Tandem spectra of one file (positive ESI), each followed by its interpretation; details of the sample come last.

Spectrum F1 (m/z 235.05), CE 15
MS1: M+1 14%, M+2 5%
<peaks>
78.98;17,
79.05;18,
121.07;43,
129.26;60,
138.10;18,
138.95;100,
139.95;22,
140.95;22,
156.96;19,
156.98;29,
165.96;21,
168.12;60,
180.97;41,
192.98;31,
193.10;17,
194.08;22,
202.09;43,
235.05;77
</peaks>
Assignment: Ion formula probably C11H11N2O2S+. This spectrum alone may not be enough to confirm it. Elutes at 20.7 min.

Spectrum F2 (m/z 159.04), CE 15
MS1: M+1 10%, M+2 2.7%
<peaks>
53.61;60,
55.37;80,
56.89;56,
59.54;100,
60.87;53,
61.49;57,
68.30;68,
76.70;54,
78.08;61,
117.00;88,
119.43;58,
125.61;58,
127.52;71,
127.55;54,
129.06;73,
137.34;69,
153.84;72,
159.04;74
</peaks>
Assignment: Ion formula probably C10H7O2+. This spectrum alone may not be enough to confirm it. Elutes at 24.0 min.

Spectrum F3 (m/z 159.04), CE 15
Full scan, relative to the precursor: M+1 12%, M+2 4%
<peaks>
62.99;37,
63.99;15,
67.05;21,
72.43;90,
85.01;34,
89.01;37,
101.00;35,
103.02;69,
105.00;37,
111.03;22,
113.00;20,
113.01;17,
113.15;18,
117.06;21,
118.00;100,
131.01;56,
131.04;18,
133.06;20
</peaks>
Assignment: Ion formula probably C10H7O2+. This spectrum alone may not be enough to confirm it. Elutes at 19.5 min.

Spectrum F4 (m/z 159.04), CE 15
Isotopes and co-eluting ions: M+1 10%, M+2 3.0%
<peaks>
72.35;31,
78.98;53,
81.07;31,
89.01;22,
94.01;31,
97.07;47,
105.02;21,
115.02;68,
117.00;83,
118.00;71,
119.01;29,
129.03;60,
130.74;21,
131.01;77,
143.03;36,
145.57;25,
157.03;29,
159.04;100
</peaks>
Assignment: Ion formula probably C10H7O2+. This spectrum alone may not be enough to confirm it. Elutes at 21.0 min.

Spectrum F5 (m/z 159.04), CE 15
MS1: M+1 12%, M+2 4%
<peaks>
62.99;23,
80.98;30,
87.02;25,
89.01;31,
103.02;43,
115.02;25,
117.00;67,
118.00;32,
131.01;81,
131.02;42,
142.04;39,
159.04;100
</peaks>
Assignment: Ion formula probably C10H7O2+. This spectrum alone may not be enough to confirm it. Elutes at 19.1 min.

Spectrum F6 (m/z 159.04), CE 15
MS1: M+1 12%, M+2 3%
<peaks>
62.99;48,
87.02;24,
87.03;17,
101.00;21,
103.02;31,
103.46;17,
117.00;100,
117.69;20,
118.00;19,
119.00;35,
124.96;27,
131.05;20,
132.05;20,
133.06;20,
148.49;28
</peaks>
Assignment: Ion formula probably C10H7O2+. This spectrum alone may not be enough to confirm it. Elutes at 21.2 min.

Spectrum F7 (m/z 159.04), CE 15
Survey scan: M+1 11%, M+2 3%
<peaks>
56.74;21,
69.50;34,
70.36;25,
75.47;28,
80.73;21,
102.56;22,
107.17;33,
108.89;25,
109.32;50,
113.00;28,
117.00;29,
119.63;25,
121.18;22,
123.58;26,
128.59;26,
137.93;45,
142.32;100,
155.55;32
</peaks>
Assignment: Ion formula probably C10H7O2+. This spectrum alone may not be enough to confirm it. Elutes at 22.2 min.

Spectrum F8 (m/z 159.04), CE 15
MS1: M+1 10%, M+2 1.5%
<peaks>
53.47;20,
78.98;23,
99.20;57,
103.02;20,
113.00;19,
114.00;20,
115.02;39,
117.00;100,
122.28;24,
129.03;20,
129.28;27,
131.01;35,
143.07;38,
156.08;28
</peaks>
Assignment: Ion formula probably C10H7O2+. This spectrum alone may not be enough to confirm it. Elutes at 21.7 min.

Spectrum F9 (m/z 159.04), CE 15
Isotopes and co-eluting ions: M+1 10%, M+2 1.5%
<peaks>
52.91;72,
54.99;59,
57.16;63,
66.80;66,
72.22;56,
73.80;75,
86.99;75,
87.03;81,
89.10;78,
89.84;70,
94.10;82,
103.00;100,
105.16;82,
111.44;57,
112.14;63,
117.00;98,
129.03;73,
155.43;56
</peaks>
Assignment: Ion formula probably C10H7O2+. This spectrum alone may not be enough to confirm it. Elutes at 21.7 min.

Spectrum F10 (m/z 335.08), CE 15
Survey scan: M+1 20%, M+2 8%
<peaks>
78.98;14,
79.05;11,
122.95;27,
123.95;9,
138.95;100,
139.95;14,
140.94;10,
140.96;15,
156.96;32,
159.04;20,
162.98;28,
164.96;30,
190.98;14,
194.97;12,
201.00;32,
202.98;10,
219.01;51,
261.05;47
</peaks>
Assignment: Ion formula probably C19H15N2O2S+. This spectrum alone may not be enough to confirm it. Elutes at 19.0 min.

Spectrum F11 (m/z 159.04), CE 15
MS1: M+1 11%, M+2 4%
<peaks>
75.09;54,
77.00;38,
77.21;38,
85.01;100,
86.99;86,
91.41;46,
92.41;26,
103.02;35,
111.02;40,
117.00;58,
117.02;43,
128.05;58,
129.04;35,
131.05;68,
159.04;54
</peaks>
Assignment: Ion formula probably C10H7O2+. This spectrum alone may not be enough to confirm it. Elutes at 24.8 min.

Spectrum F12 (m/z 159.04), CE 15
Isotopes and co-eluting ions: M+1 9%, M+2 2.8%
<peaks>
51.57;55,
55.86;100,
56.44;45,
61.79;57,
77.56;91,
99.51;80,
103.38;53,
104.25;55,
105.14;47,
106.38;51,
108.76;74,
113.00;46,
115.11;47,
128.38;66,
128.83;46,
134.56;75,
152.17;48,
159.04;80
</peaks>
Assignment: Ion formula probably C10H7O2+. This spectrum alone may not be enough to confirm it. Elutes at 20.8 min.

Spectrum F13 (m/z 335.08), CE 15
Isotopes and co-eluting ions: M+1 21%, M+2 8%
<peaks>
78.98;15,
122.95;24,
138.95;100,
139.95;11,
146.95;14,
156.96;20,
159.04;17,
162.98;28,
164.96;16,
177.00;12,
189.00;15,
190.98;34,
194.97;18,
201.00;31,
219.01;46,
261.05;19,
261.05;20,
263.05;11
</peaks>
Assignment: Ion formula probably C19H15N2O2S+. This spectrum alone may not be enough to confirm it. Elutes at 19.9 min.

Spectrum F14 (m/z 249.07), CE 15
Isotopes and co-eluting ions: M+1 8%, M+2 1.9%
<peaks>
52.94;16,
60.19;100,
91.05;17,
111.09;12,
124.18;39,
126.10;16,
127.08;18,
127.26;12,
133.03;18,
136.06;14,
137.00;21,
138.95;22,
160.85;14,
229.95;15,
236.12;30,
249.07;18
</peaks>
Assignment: Ion formula probably C12H13N2O2S+. This spectrum alone may not be enough to confirm it. Elutes at 23.2 min.

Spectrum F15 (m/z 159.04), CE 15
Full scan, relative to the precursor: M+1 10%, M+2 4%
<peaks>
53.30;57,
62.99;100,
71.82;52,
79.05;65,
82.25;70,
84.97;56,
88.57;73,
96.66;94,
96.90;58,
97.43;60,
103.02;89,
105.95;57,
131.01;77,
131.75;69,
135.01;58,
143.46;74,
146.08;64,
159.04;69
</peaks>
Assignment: Ion formula probably C10H7O2+. This spectrum alone may not be enough to confirm it. Elutes at 20.3 min.

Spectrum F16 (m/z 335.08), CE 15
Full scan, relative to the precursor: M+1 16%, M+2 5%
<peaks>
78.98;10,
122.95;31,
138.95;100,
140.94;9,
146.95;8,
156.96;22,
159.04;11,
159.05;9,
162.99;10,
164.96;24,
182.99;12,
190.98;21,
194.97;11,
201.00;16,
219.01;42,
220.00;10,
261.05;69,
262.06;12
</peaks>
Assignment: Ion formula probably C19H15N2O2S+. This spectrum alone may not be enough to confirm it. Elutes at 19.2 min.

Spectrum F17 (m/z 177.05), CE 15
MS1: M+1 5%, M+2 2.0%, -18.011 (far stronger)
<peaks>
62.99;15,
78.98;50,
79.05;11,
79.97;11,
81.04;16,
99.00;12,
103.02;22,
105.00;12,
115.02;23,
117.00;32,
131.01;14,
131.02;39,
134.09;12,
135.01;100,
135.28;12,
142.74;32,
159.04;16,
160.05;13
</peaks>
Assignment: Ion formula probably C10H9O3+. This spectrum alone may not be enough to confirm it. Elutes at 24.4 min.

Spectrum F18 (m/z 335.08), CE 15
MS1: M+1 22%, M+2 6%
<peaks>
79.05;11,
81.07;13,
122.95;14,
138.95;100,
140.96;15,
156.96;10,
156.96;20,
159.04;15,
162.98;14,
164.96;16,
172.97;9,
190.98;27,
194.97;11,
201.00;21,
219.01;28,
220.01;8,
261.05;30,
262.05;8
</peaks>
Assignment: Ion formula probably C19H15N2O2S+. This spectrum alone may not be enough to confirm it. Elutes at 19.7 min.

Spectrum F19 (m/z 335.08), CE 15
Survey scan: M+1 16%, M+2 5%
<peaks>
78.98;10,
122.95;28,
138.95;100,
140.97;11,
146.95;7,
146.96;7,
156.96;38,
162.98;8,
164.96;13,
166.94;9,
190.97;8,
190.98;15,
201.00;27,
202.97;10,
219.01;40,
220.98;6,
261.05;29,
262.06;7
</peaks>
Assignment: Ion formula probably C19H15N2O2S+. This spectrum alone may not be enough to confirm it. Elutes at 19.2 min.

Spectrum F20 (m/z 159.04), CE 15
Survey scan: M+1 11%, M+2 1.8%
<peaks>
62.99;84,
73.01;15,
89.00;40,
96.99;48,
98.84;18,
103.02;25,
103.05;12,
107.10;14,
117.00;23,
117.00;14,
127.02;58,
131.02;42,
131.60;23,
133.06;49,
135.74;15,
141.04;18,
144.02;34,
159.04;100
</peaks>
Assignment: Ion formula probably C10H7O2+. This spectrum alone may not be enough to confirm it. Elutes at 23.5 min.

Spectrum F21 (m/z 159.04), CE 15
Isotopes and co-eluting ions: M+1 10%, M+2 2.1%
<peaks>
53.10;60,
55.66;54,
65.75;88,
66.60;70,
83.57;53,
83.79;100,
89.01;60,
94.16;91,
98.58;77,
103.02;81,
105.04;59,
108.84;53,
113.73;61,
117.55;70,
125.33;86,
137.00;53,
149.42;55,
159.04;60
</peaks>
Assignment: Ion formula probably C10H7O2+. This spectrum alone may not be enough to confirm it. Elutes at 23.1 min.

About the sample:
Mass spectrometer: Waters SYNAPT G2-S
